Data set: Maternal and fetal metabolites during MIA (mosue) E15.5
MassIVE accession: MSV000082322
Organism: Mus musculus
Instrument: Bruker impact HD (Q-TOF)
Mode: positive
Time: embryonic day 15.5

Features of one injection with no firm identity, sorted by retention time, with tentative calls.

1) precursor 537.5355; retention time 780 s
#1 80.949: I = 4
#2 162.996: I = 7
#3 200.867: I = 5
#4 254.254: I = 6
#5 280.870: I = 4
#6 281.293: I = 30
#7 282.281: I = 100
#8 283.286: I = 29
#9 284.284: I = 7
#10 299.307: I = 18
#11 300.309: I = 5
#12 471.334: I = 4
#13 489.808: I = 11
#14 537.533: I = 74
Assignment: Tentative composition C34H69N2O2+. The call may need more than this one scan.

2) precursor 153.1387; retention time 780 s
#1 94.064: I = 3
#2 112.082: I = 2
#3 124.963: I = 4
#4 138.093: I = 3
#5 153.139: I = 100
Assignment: Tentative composition C9H17N2+.

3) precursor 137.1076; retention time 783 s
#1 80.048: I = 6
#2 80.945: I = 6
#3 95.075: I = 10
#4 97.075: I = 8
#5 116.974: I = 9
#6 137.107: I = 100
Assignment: Tentative composition C8H13N2+.

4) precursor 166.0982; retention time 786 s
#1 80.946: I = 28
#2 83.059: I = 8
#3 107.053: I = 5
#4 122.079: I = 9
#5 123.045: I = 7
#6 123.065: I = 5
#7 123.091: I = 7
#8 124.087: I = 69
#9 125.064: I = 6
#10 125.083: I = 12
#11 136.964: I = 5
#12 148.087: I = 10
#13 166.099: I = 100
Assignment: Losses from the precursor: H2O to 148.087, C2H2O to 124.087. Formula: undetermined. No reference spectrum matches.

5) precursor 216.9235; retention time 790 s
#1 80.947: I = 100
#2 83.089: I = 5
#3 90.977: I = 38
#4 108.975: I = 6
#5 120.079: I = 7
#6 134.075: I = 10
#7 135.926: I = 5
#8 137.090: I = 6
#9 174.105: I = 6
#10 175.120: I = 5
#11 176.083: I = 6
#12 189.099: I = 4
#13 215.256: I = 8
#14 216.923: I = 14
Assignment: Reads as inorganic or metal-containing ion. Estimated probability 0.80.

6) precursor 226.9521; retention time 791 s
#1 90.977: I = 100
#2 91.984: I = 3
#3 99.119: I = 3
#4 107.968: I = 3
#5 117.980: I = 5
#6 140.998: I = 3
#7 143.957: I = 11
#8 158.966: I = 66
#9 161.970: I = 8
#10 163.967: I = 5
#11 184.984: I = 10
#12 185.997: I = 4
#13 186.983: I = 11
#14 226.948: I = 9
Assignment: Reads as inorganic or metal-containing ion. Estimated probability 0.80.

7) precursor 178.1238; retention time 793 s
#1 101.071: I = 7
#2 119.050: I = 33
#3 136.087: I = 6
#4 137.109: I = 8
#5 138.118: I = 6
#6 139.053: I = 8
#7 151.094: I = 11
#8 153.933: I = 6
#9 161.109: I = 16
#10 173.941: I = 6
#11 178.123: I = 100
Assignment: Tentative composition C11H16NO+. This scan alone may not settle the call.

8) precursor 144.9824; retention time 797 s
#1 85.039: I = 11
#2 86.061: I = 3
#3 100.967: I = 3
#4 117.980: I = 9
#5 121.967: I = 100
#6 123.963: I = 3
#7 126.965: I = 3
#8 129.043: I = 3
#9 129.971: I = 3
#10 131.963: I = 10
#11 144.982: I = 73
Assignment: Reads as inorganic or metal-containing ion. Estimated probability 0.80.

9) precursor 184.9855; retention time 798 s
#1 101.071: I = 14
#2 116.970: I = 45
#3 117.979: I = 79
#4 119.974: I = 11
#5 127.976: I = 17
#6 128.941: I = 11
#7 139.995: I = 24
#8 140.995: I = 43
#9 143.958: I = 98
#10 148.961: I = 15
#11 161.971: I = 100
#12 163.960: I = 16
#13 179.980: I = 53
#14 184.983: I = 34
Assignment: Reads as inorganic or metal-containing ion. Estimated probability 0.80.

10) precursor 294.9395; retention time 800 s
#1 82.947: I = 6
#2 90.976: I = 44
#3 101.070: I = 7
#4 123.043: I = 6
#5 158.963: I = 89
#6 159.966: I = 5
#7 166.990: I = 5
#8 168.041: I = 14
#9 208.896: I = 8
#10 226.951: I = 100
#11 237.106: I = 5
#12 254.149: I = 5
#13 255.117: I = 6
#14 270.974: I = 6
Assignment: Reads as salt cluster ion (C4O4F6Na3+). Estimated probability 0.97.

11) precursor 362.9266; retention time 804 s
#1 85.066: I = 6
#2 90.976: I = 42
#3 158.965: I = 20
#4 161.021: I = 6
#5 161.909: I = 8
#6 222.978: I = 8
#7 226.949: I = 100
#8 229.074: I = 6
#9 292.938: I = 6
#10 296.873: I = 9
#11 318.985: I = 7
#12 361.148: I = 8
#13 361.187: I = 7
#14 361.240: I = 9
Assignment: Reads as inorganic or metal-containing ion. This scan alone may not settle the call. Estimated probability 0.78.

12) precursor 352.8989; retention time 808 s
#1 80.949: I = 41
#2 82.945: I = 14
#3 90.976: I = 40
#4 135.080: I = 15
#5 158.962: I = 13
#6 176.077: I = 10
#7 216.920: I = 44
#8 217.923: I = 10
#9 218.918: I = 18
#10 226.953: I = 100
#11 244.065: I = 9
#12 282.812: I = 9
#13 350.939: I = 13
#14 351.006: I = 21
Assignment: Reads as inorganic or metal-containing ion. Estimated probability 0.80.

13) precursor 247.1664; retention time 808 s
#1 80.949: I = 9
#2 124.087: I = 100 <C6H10N3+>
#3 125.092: I = 16
#4 144.005: I = 8
#5 144.082: I = 8
#6 145.940: I = 12
#7 164.091: I = 12
#8 165.155: I = 11
#9 178.112: I = 8
#10 203.095: I = 10
#11 204.990: I = 21
#12 206.139: I = 10 <C10H16N5+ (loss of C2H3N)>
#13 207.143: I = 11
#14 231.088: I = 8
Assignment: Tentative composition C12H19N6+. This scan alone may not settle the call. Estimated probability 0.89.

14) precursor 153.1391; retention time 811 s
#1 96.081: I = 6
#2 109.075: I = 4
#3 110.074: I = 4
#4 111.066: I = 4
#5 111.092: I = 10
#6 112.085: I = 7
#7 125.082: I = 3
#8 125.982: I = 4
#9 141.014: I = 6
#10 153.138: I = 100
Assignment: Tentative composition C9H17N2+.

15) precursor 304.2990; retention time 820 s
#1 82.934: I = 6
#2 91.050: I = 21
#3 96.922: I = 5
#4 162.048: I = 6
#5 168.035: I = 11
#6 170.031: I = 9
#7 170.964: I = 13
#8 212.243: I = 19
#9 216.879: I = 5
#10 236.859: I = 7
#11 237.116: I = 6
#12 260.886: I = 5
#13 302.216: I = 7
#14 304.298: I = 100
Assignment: Tentative composition C21H38N+.

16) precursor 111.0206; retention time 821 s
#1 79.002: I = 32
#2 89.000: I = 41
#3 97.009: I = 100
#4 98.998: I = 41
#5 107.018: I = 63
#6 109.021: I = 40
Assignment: Tentative composition C2H8O3P+.

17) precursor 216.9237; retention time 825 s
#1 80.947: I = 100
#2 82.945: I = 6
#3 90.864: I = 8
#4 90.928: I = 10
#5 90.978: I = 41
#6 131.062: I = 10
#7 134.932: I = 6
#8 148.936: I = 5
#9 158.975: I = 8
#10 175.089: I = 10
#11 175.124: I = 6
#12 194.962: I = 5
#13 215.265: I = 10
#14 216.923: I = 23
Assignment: Reads as salt cluster ion (C2O2ClF3Na3+). This scan alone may not settle the call. Estimated probability 0.95.

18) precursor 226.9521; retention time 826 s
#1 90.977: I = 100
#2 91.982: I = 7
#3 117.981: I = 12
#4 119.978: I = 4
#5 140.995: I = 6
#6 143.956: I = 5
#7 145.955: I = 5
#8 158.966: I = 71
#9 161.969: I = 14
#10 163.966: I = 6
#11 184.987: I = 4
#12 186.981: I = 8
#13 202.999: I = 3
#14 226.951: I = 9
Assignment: Reads as inorganic or metal-containing ion. Estimated probability 0.80.

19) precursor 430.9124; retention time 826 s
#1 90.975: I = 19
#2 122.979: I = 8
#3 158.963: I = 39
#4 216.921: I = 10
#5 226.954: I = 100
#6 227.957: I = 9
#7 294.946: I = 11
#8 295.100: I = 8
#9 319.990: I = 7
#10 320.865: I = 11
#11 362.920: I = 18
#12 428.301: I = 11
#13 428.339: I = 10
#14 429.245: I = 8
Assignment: Reads as inorganic or metal-containing ion. This scan alone may not settle the call. Estimated probability 0.76.

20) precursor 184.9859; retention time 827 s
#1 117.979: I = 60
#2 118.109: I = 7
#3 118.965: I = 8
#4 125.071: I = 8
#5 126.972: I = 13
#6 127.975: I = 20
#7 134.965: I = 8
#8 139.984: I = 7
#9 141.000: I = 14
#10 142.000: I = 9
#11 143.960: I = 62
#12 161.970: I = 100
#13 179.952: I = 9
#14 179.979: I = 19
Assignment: Reads as inorganic or metal-containing ion. Estimated probability 0.80.

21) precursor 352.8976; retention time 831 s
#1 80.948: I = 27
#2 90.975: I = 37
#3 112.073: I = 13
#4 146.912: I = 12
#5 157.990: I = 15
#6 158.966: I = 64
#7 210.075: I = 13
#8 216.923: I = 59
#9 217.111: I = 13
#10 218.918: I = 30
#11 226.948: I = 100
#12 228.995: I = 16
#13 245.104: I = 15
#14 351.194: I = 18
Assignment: Reads as inorganic or metal-containing ion. Estimated probability 0.80.

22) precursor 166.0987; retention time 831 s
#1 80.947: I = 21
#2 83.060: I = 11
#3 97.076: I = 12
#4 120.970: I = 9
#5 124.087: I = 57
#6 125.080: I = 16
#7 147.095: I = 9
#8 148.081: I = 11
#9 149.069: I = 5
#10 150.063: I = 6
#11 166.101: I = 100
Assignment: Losses from the precursor: C2H2O to 124.087. Formula: undetermined. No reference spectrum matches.

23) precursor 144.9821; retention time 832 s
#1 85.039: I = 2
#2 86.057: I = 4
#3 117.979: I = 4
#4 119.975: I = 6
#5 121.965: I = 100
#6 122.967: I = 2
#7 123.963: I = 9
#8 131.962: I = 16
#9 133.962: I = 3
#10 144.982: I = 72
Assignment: Reads as inorganic or metal-containing ion. Estimated probability 0.80.

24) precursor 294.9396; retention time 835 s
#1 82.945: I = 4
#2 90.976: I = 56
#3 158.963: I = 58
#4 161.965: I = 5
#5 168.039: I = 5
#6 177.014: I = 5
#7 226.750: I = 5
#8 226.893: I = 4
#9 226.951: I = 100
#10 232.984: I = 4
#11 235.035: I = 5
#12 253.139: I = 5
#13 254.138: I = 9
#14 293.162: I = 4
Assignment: Reads as salt cluster ion (C4O4F6Na3+). Estimated probability 0.97.

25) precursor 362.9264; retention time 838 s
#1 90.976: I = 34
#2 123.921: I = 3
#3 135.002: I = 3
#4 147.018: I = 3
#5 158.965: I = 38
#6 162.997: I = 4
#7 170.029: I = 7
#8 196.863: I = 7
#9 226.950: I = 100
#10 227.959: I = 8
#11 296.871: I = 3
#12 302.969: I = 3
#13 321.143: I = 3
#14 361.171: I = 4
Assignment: Reads as inorganic or metal-containing ion. Estimated probability 0.80.

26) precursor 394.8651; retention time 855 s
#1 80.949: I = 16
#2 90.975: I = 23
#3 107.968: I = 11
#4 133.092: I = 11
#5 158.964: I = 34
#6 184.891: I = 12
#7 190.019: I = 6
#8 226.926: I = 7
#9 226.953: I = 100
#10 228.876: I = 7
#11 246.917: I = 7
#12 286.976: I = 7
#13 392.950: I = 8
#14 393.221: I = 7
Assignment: Reads as inorganic or metal-containing ion. This scan alone may not settle the call. Estimated probability 0.52.

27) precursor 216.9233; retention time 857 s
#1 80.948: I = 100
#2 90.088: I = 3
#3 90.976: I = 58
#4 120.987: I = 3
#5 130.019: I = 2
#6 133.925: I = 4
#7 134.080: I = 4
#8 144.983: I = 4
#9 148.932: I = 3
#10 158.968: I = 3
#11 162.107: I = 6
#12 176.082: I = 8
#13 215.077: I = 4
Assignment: Reads as inorganic or metal-containing ion. Estimated probability 0.80.

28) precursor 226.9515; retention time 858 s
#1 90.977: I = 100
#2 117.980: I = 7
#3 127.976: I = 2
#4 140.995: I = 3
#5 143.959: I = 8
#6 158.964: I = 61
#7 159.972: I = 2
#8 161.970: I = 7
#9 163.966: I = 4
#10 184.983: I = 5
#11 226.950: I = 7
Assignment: Reads as inorganic or metal-containing ion. Estimated probability 0.80.

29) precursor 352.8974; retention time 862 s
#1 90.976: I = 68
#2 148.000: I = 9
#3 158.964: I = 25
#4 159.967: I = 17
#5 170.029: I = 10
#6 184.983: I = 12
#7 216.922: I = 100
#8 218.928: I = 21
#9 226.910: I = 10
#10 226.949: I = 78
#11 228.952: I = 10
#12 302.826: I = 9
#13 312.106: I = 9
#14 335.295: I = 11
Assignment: Reads as inorganic or metal-containing ion. Estimated probability 0.80.
